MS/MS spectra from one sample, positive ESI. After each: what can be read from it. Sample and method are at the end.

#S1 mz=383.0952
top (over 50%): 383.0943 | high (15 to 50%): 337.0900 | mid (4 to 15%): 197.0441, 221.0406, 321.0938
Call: Tentative composition C15H20NaO10+. Observed at 35 s.
Candidates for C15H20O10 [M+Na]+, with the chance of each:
- 0.11 6'-Methoxypolygoacetophenoside, COc1cc(O)c(OC2OC(CO)C(O)C(O)C2O)c(O)c1C(C)=O
- 0.89 something else
Fragment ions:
- 383.0943 C15H20NaO10+ precursor
- 337.0900 C14H18NaO8+ (loss of CH2O2)
- 321.0938 C14H18NaO7+ (loss of CH2O3)
- 197.0441 C9H9O5+ (loss of C6H11NaO5)

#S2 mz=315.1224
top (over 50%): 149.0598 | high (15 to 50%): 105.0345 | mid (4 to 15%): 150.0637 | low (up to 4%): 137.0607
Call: [M+H]+ of C18H18O5; probably Diethylene glycol dibenzoate, O=C(OCCOCCOC(=O)c1ccccc1)c1ccccc1 or a near isomer. Observed at 42 s.
Candidates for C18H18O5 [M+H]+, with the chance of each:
- 0.42 Diethylene glycol dibenzoate, O=C(OCCOCCOC(=O)c1ccccc1)c1ccccc1
- 0.58 something else
Fragment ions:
- 149.0598 C9H9O2+ (loss of C9H10O3)
- 105.0345 C7H5O+

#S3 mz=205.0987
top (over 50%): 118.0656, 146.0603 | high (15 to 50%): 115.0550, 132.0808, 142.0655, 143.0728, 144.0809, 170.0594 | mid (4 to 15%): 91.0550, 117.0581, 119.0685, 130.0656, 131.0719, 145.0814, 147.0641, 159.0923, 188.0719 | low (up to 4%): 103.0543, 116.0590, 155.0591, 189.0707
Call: Likely formula C11H12N2O2 ([M+H]+, ion C11H13N2O2+). Observed at 53 s.
Candidates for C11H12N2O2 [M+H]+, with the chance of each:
- 0.22 Tryptophan, NC(Cc1c[nH]c2ccccc12)C(=O)O
- 0.78 something else
Fragment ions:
- 188.0719 C11H10NO2+ (loss of NH3)
- 159.0923 C10H11N2+ (loss of CH2O2)
- 146.0603 C9H8NO+ (loss of C2H5NO)
- 144.0809 C10H10N+ (loss of CH3NO2)
- 143.0728 C10H9N+•
- 142.0655 C10H8N+ (loss of CH5NO2)
- 132.0808 C9H10N+ (loss of C2H3NO2)
- 130.0656 C9H8N+ (loss of C2H5NO2)
- 118.0656 C8H8N+ (loss of C3H5NO2)
- 117.0581 C8H7N+•
- 115.0550 C9H7+ (loss of C2H6N2O2)
- 91.0550 C7H7+ (loss of C4H6N2O2)

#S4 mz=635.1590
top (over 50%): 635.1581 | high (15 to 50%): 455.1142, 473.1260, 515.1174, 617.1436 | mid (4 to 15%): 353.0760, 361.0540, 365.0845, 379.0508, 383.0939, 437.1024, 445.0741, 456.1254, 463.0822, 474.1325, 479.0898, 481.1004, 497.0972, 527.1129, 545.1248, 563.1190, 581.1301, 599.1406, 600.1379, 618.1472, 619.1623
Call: Likely formula C27H32O16 ([M+Na]+, ion C27H32NaO16+). Observed at 172 s.
Candidates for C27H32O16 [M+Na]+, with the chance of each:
- 0.08 O=C1CC(O)(c2ccc(O)cc2)Oc2c1c(O)c(C1OC(CO)C(O)C(O)C1O)c(O)c2C1OC(CO)C(O)C(O)C1O
- 0.06 O=C(CC(=O)c1c(O)c(C2OC(CO)C(O)C(O)C2O)c(O)c(C2OC(CO)C(O)C(O)C2O)c1O)c1ccc(O)cc1
- 0.86 something else
Fragment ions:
- 635.1581 C27H32NaO16+ precursor
- 481.1004 C21H21O13+ (loss of C6H11NaO3)
- 473.1260 C18H26NaO13+ (loss of C9H6O3)
- 445.0741 C19H18NaO11+ (loss of C8H14O5)
- 383.0939 C24H15O5+
- 365.0845 C15H18NaO9+
- 361.0540 C15H14NaO9+

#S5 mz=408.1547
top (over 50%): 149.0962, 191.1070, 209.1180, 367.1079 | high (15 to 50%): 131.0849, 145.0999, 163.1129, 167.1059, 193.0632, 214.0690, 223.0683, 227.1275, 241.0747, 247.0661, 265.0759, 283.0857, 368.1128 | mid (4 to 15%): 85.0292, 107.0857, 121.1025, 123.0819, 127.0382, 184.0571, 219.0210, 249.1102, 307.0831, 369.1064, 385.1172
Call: By mass alone: 107.0857 C8H11+, 85.0292 C4H5O2+. Observed at 192 s.

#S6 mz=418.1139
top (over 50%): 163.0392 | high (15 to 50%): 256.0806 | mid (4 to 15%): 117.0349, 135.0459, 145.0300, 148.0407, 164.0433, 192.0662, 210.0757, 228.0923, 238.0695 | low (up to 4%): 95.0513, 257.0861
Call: Tentative composition C20H20NO9+. Observed at 195 s.
Fragment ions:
- 210.0757 C10H12NO4+
- 192.0662 C10H10NO3+
- 163.0392 C9H7O3+
- 148.0407 C8H6NO2+

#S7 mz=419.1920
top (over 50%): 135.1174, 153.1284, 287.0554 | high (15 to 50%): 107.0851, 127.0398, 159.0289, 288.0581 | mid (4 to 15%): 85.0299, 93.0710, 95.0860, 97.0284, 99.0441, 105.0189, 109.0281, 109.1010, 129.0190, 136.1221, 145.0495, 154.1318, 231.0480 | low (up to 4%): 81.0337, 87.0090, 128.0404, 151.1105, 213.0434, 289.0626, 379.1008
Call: Likely formula C19H30O10 ([M+H]+, ion C19H31O10+). Observed at 231 s.
Candidates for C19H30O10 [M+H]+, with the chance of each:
- 0.06 CC(C)C1=CC(OC2OC(COC(=O)CC(=O)O)C(O)C(O)C2O)C(C)(O)CC1
- 0.05 CC(C)C1=C(OC2OC(COC(=O)CC(=O)O)C(O)C(O)C2O)CC(C)(O)CC1
- 0.89 something else
Fragment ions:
- 159.0289 C6H7O5+
- 153.1284 C10H17O+
- 145.0495 C6H9O4+
- 135.1174 C10H15+
- 129.0190 C5H5O4+
- 127.0398 C6H7O3+
- 109.1010 C8H13+
- 109.0281 C6H5O2+
- 107.0851 C8H11+
- 105.0189 C3H5O4+
- 99.0441 C5H7O2+
- 97.0284 C5H5O2+
- 95.0860 C7H11+
- 93.0710 C7H9+

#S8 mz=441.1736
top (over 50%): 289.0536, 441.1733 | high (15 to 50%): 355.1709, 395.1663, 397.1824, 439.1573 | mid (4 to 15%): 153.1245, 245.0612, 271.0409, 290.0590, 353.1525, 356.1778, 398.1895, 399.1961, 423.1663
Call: Composition C19H30NaO10+; not identified further. A better scan would help confirm this. Observed at 236 s.

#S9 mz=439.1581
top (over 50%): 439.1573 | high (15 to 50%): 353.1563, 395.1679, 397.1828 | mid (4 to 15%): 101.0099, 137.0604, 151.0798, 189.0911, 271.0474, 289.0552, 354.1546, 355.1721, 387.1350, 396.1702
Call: Likely formula C19H28O10 ([M+Na]+, ion C19H28NaO10+). Observed at 239 s.
Fragment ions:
- 439.1573 C19H28NaO10+ precursor
- 395.1679 C18H28NaO8+ (loss of CO2)
- 355.1721 C16H28NaO7+ (loss of C3O3)
- 289.0552 C11H13O9+ (loss of C8H15NaO)
- 189.0911 C12H13O2+
- 137.0604 C8H9O2+

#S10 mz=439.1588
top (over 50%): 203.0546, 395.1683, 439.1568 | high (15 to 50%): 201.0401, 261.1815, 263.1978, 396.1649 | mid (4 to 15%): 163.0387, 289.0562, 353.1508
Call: Likely formula C19H28O10 ([M+Na]+, ion C19H28NaO10+). A better scan would help confirm this. Observed at 254 s.
Fragment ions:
- 439.1568 C19H28NaO10+ precursor
- 395.1683 C18H28NaO8+ (loss of CO2)
- 289.0562 C11H13O9+ (loss of C8H15NaO)
- 203.0546 C8H11O6+
- 201.0401 C8H9O6+
- 163.0387 C9H7O3+

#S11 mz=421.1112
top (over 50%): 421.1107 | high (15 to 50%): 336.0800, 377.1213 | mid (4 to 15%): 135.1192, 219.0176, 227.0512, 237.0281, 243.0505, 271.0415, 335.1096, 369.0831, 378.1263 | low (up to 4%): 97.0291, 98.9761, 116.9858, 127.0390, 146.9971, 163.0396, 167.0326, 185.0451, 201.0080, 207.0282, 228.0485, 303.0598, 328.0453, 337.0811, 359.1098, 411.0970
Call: Likely formula C18H22O10 ([M+Na]+, ion C18H22NaO10+). Observed at 255 s.

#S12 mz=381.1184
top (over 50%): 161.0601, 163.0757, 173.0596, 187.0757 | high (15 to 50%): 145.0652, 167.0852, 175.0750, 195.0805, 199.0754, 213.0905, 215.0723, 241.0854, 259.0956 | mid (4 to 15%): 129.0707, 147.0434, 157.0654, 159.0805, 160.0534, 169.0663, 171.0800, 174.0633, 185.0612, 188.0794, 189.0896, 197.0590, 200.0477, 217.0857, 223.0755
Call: Likely formula C18H20O9 ([M+H]+, ion C18H21O9+). Observed at 256 s.
Fragment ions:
- 241.0854 C15H13O3+ (loss of C3H8O6)
- 223.0755 C15H11O2+ (loss of C3H10O7)
- 217.0857 C13H13O3+ (loss of C5H8O6)
- 200.0477 C12H8O3+•
- 199.0754 C13H11O2+ (loss of C5H10O7)
- 195.0805 C14H11O+ (loss of C4H10O8)
- 187.0757 C12H11O2+ (loss of C6H10O7)
- 185.0612 C12H9O2+ (loss of C6H12O7)
- 175.0750 C11H11O2+
- 173.0596 C11H9O2+
- 171.0800 C12H11O+
- 167.0852 C13H11+
- 163.0757 C10H11O2+
- 161.0601 C10H9O2+
- 159.0805 C11H11O+
- 157.0654 C11H9O+
- 145.0652 C10H9O+
- 129.0707 C10H9+

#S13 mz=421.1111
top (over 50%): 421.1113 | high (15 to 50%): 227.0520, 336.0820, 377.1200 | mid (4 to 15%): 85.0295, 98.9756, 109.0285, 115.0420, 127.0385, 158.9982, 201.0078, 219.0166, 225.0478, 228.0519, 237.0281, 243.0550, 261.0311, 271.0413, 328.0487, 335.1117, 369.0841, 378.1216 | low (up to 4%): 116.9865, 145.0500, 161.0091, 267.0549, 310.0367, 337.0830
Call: Neutral losses: C3H2O3 to 335.1117. By mass alone: 145.0500 C6H9O4+, 109.0285 C6H5O2+. Observed at 257 s.

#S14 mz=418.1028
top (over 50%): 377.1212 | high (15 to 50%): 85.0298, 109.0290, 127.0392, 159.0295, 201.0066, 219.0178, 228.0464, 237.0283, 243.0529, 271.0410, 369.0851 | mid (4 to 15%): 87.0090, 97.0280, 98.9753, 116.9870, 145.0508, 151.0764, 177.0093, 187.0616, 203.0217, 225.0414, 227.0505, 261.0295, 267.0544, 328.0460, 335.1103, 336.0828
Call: By mass alone: 151.0764 C9H11O2+, 127.0392 C6H7O3+, 109.0290 C6H5O2+. Observed at 258 s.

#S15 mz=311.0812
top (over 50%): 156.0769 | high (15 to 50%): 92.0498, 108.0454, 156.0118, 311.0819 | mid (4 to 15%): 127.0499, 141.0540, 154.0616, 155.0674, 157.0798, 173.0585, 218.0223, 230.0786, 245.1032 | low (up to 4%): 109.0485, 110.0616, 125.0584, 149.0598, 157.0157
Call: Likely Sulfadimethoxine, COc1cc(NS(=O)(=O)c2ccc(N)cc2)nc(OC)n1 (C12H14N4O4S, [M+H]+). Observed at 263 s.
Candidates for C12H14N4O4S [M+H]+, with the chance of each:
- 0.79 Sulfadimethoxine, COc1cc(NS(=O)(=O)c2ccc(N)cc2)nc(OC)n1
- 0.09 sulphamoprine, COc1cc(OC)nc(NS(=O)(=O)c2ccc(N)cc2)n1
- 0.05 Sulfadoxine, COc1ncnc(NS(=O)(=O)c2ccc(N)cc2)c1OC
- 0.07 something else
Fragment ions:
- 311.0819 C12H15N4O4S+ precursor
- 245.1032 C12H13N4O2+ (loss of H2O2S)
- 156.0769 C6H10N3O2+ (*Nc1cc(OC)nc(OC)n1)
- 156.0118 C6H6NO2S+ (*S(=O)(=O)c1ccc(N)cc1)
- 154.0616 C6H8N3O2+ (*Nc1cc(OC)nc(OC)n1)
- 127.0499 C5H7N2O2+ (loss of C7H8N2O2S)
- 108.0454 C6H6NO+
- 92.0498 C6H6N+ (*c1ccc(N)cc1)

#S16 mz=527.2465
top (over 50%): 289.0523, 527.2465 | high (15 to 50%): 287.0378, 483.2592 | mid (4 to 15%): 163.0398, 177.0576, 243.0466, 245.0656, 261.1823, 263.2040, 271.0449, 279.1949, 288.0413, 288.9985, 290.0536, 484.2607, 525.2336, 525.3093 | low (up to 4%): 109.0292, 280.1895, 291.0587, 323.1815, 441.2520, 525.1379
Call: Likely formula C24H40O11 ([M+Na]+, ion C24H40NaO11+). Observed at 266 s.

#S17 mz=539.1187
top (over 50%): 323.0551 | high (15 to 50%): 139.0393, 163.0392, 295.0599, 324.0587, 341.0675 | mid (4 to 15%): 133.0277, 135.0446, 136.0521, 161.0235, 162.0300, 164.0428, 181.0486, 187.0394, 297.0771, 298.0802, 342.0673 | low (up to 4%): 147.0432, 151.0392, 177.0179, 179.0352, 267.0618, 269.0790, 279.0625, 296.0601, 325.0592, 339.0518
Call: Likely formula C27H22O12 ([M+H]+, ion C27H23O12+). Observed at 275 s.
Candidates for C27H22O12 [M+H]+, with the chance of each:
- 0.26 Clinopodic acid C, O=C(C=Cc1ccc2c(c1)OC(C(=O)O)C(c1ccc(O)c(O)c1)O2)OC(Cc1ccc(O)c(O)c1)C(=O)O
- 0.05 O=C(C=Cc1ccc2c(c1)OC(c1ccc(O)c(O)c1)C(C(=O)O)O2)OC(Cc1ccc(O)c(O)c1)C(=O)O
- 0.04 O=C(C=Cc1ccc(OC(=Cc2ccc(O)c(O)c2)C(=O)O)c(O)c1)OC(Cc1ccc(O)cc1O)C(=O)O
- 0.04 O=C(O)C=Cc1ccc(O)c2c1C(C(=O)OC(Cc1ccc(O)c(O)c1)C(=O)O)C(c1ccc(O)c(O)c1)O2
- 0.61 something else
Fragment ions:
- 341.0675 C18H13O7+ (loss of C9H10O5)
- 323.0551 C18H11O6+
- 297.0771 C17H13O5+
- 295.0599 C17H11O5+
- 187.0394 C11H7O3+
- 163.0392 C9H7O3+
- 161.0235 C9H5O3+
- 139.0393 C7H7O3+
- 135.0446 C8H7O2+

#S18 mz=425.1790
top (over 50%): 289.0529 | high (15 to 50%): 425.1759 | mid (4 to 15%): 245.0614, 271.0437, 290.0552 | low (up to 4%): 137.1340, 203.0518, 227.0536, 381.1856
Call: Likely formula C19H30O9 ([M+Na]+, ion C19H30NaO9+). A better scan would help confirm this. Observed at 286 s.
Candidates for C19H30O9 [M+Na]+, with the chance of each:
- 0.15 C=CC(C)(CCC=C(C)C)OC1OC(COC(=O)CC(=O)O)C(O)C(O)C1O
- 0.15 CC(C)=CCCC(C)=CCOC1OC(COC(=O)CC(=O)O)C(O)C(O)C1O
- 0.70 something else
Fragment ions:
- 425.1759 C19H30NaO9+ precursor
- 289.0529 C9H14NaO9+ (loss of C10H16)
- 271.0437 C9H12NaO8+ (loss of C10H18O)

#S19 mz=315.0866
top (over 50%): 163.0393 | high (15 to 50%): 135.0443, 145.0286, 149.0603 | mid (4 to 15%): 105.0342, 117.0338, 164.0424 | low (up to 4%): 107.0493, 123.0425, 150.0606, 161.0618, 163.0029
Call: Likely formula C17H14O6 ([M+H]+, ion C17H15O6+). Observed at 291 s.
Candidates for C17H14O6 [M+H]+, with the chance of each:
- 0.27 3,4-Dihydroxycinnamoyl-(Z)-2-(3,4-dihydroxyphenyl)ethenol, O=C(C=Cc1ccc(O)c(O)c1)OC=Cc1ccc(O)c(O)c1
- 0.06 O=C(C=Cc1ccc(O)c(O)c1)Cc1ccc(O)cc1C(=O)O
- 0.04 O=C(C=Cc1ccc(O)c(O)c1)OC=Cc1cc(O)cc(O)c1
- 0.63 something else
Fragment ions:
- 163.0393 C9H7O3+ (loss of C8H8O3)
- 149.0603 C9H9O2+ (loss of C8H6O4)
- 145.0286 C9H5O2+ (loss of C8H10O4)
- 135.0443 C8H7O2+ (loss of C9H8O4)
- 117.0338 C8H5O+ (loss of C9H10O5)
- 105.0342 C7H5O+

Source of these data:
Source given for the study: food metagenome
Mass spectrometer: maXis
Sample metadata: method: C18 RP-UHPLC, positive mode, Bruker maXis Impact; extract: ethanol; food type: Basil_raw; setting: food; material: african blue basil
Data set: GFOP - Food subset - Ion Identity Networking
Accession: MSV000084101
